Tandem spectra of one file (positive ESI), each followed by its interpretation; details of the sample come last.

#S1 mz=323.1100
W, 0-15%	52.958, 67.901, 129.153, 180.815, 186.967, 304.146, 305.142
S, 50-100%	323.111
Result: Tentative composition C14H20NaO7+. Elutes at 1.1 min.

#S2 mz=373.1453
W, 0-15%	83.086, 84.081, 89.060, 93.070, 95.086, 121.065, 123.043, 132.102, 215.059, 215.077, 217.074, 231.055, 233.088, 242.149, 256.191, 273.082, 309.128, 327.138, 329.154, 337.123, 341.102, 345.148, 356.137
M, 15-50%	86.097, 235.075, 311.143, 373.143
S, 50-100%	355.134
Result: By mass alone: 89.060 C4H9O2+, 86.097 C5H12N+. Often a marker: 86.097 (leucine or isoleucine immonium); isomers are possible. Elutes at 2.7 min.

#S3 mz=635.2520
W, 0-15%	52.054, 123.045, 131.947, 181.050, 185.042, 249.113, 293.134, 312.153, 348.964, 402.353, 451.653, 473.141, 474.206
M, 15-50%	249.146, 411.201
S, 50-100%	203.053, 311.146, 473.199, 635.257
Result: Precursor loses C6H10O5 to 473.199, C12H20O10 to 311.146. By mass alone: 123.045 C7H7O2+. Elutes at 2.8 min.

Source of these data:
Organism: Homo sapiens
MS platform: Q Exactive
Sample metadata: extract: 90% ethanol; material: feces; swab type: S3; method: C18 RP-UHPLC Q Exactive positive
Data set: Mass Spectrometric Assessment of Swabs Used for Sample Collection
